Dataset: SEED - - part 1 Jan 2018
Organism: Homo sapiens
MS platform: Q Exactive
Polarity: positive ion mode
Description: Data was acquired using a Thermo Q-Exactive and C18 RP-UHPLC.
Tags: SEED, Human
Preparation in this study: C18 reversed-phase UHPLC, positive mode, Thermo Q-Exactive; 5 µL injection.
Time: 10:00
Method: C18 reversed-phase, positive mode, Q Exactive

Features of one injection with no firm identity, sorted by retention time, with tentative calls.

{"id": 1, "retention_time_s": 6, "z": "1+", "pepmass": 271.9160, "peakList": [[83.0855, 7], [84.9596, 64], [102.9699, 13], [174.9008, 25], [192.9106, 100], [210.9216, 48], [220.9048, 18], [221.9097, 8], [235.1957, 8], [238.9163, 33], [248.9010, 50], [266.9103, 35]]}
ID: Likely inorganic or metal-containing ion.

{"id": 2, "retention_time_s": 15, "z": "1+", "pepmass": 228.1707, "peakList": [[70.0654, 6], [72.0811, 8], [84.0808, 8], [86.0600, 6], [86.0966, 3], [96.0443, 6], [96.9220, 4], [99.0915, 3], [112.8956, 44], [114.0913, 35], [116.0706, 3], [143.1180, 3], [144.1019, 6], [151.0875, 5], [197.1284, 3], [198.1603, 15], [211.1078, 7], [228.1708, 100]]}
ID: Ion formula probably C11H22N3O2+. The call may need more than this one scan.
Fragment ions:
  228.1708 = C11H22N3O2+ (precursor)
  198.1603 = C10H20N3O+ loss of CH2O
  197.1284 = C10H17N2O2+ loss of CH5N
  151.0875 = C8H11N2O+ loss of C3H11NO
  144.1019 = C7H14NO2+ loss of C4H8N2
  143.1180 = C7H15N2O+ loss of C4H7NO
  116.0706 = C5H10NO2+
  114.0913 = C6H12NO+
  99.0915 = C5H11N2+
  96.0443 = C5H6NO+
  86.0966 = C5H12N+
  86.0600 = C4H8NO+
  84.0808 = C5H10N+
  72.0811 = C4H10N+
  70.0654 = C4H8N+

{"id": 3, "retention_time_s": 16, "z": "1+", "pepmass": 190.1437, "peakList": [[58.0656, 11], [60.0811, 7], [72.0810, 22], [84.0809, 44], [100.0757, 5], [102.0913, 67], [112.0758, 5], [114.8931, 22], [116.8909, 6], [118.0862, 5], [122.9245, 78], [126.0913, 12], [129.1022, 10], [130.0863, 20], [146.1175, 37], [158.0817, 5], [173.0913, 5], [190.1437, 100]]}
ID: Likely formula C9H19NO3 ([M+H]+, ion C9H20NO3+).
Fragment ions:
  190.1437 = C9H20NO3+ (precursor)
  146.1175 = C7H16NO2+ loss of C2H4O
  130.0863 = C6H12NO2+ loss of C3H8O
  126.0913 = C7H12NO+ loss of C2H8O2
  118.0862 = C5H12NO2+ loss of C4H8O
  112.0758 = C6H10NO+ loss of C3H10O2
  102.0913 = C5H12NO+ loss of C4H8O2
  100.0757 = C5H10NO+ loss of C4H10O2
  84.0809 = C5H10N+
  72.0810 = C4H10N+
  60.0811 = C3H10N+
  58.0656 = C3H8N+

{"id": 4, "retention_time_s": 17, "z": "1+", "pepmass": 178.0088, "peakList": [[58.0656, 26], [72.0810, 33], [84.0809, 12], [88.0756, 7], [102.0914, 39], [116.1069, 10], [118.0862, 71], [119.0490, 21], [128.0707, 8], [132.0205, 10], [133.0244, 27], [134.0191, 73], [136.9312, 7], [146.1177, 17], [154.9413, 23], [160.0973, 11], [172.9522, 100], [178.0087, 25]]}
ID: Neutral losses: CO2 to 134.0191.

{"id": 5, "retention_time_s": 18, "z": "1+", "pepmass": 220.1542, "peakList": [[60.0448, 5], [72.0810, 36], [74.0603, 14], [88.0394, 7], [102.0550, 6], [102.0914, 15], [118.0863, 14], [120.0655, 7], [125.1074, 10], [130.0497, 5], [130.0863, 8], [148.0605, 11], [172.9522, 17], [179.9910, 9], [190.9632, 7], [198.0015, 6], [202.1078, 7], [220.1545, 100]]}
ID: Likely formula C10H21NO4 ([M+H]+, ion C10H22NO4+).
Fragment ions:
  220.1545 = C10H22NO4+ (precursor)
  148.0605 = C5H10NO4+ loss of C5H12
  130.0863 = C6H12NO2+ loss of C4H10O2
  120.0655 = C4H10NO3+
  118.0863 = C5H12NO2+
  102.0914 = C5H12NO+
  102.0550 = C4H8NO2+
  88.0394 = C3H6NO2+
  74.0603 = C3H8NO+
  72.0810 = C4H10N+
  60.0448 = C2H6NO+
Possible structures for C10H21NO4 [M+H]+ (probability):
  1,4,7,10-tetraoxa-13-azacyclopentadecane, C1COCCOCCOCCOCCN1 0.13
  other 0.87

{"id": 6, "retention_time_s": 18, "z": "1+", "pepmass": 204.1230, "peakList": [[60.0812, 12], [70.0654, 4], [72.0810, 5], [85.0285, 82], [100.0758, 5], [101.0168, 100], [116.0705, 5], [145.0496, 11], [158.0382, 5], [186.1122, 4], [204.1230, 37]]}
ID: Composition C9H18NO4+; not identified further.
Fragment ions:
  204.1230 = C9H18NO4+ (precursor)
  186.1122 = C9H16NO3+ loss of H2O
  145.0496 = C6H9O4+ loss of C3H9N
  116.0705 = C5H10NO2+ loss of C4H8O2
  100.0758 = C5H10NO+
  85.0285 = C4H5O2+
  72.0810 = C4H10N+
  70.0654 = C4H8N+
  60.0812 = C3H10N+

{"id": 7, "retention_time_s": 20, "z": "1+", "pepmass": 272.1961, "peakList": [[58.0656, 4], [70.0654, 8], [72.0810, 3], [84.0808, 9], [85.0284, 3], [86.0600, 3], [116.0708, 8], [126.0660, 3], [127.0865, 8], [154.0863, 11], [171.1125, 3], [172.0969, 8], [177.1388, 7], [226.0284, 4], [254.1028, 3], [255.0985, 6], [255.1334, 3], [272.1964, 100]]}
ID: Ion formula probably C13H26N3O3+. A better scan would help confirm this.
Fragment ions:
  272.1964 = C13H26N3O3+ (precursor)
  177.1388 = C11H17N2+ loss of C2H9NO3
  172.0969 = C8H14NO3+
  171.1125 = C8H15N2O2+
  154.0863 = C8H12NO2+
  127.0865 = C6H11N2O+
  126.0660 = C5H8N3O+
  116.0708 = C5H10NO2+
  86.0600 = C4H8NO+
  85.0284 = C4H5O2+
  84.0808 = C5H10N+
  72.0810 = C4H10N+
  70.0654 = C4H8N+
  58.0656 = C3H8N+

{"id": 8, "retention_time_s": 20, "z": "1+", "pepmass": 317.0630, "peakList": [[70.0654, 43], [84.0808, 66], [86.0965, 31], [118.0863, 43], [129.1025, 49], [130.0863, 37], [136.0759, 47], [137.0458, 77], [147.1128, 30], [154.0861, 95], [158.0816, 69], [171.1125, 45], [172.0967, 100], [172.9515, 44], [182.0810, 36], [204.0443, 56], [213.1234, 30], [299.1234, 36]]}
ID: Low-mass fragments fit 172.0967 C8H14NO3+, 158.0816 C7H12NO3+, 154.0861 C8H12NO2+, 147.1128 C6H15N2O2+, 137.0458 C5H5N4O+, 136.0759 C8H10NO+, 130.0863 C6H12NO2+, 129.1025 C6H13N2O+, 118.0863 C5H12NO2+, 86.0965 C5H12N+, 84.0808 C5H10N+, 70.0654 C4H8N+. Ranked ion formulas (unconfirmed): C12H17N2O4S2+ 0.09.

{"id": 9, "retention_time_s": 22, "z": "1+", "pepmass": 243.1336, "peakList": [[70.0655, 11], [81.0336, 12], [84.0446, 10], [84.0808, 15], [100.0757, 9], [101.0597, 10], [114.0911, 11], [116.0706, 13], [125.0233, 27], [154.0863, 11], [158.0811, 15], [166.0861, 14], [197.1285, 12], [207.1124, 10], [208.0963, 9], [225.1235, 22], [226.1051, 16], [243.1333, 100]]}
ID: Likely formula C11H18N2O4 ([M+H]+, ion C11H19N2O4+).
Fragment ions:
  243.1333 = C11H19N2O4+ (precursor)
  225.1235 = C11H17N2O3+ loss of H2O
  208.0963 = C11H14NO3+ loss of H2O + NH3
  207.1124 = C11H15N2O2+ loss of 2 H2O
  197.1285 = C10H17N2O2+ loss of CH2O2
  166.0861 = C9H12NO2+ loss of C2H7NO2
  158.0811 = C7H12NO3+ loss of C4H7NO
  154.0863 = C8H12NO2+ loss of C3H7NO2
  125.0233 = C6H5O3+
  116.0706 = C5H10NO2+
  114.0911 = C6H12NO+
  101.0597 = C5H9O2+
  100.0757 = C5H10NO+
  84.0808 = C5H10N+
  84.0446 = C4H6NO+
  81.0336 = C5H5O+
  70.0655 = C4H8N+

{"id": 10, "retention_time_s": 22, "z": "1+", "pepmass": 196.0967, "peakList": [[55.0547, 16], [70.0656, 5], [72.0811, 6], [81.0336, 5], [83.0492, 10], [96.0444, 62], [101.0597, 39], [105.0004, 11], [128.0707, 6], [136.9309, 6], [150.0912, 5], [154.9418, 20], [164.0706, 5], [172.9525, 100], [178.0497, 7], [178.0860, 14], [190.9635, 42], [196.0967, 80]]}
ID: Composition C10H14NO3+; not identified further.

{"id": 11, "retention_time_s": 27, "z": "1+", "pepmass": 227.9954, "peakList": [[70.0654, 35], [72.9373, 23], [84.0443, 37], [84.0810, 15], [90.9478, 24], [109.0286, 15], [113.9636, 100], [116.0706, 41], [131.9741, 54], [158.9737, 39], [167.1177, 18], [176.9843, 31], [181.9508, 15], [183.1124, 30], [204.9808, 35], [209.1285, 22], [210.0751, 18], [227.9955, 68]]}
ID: Probably not a sample metabolite as such: iron adduct ion, FeC7H10NO4+.

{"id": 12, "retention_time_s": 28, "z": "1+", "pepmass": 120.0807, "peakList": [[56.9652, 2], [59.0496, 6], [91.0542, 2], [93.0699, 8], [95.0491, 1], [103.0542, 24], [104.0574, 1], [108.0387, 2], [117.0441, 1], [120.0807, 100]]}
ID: Composition C8H10N+; not identified further. A better scan would help confirm this.
Fragment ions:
  120.0807 = C8H10N+ (precursor)
  103.0542 = C8H7+ loss of NH3
  93.0699 = C7H9+ loss of HCN
  91.0542 = C7H7+ loss of CH3N

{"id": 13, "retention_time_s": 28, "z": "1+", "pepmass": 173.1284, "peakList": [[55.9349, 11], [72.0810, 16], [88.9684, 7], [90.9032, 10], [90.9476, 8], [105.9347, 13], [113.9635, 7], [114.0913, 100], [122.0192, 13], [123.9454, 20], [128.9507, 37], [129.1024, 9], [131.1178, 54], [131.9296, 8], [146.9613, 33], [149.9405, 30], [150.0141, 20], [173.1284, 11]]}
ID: Composition C8H17N2O2+; not identified further. A better scan would help confirm this.

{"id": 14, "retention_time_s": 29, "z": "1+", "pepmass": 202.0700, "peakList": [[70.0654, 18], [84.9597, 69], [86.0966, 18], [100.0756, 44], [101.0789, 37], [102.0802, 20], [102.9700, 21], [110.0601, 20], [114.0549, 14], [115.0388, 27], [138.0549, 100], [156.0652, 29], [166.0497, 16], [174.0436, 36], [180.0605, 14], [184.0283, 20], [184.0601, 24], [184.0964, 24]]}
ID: Likely formula C8H11NO5 ([M+H]+, ion C8H12NO5+).
Fragment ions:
  184.0601 = C8H10NO4+ loss of H2O
  166.0497 = C8H8NO3+ loss of 2 H2O
  156.0652 = C7H10NO3+ loss of CH2O2
  138.0549 = C7H8NO2+ loss of CH2O2 + H2O
  115.0388 = C5H7O3+ loss of C3H5NO2
  114.0549 = C5H8NO2+ loss of C3H4O3
  110.0601 = C6H8NO+ loss of C2H4O4
  100.0756 = C5H10NO+
  86.0966 = C5H12N+
  70.0654 = C4H8N+

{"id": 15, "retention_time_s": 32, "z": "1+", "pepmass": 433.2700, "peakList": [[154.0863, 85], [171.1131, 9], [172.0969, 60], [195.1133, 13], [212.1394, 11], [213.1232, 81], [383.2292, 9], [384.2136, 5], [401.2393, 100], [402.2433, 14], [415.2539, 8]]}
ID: Low-mass fragments fit 172.0969 C8H14NO3+, 171.1131 C8H15N2O2+, 154.0863 C8H12NO2+.
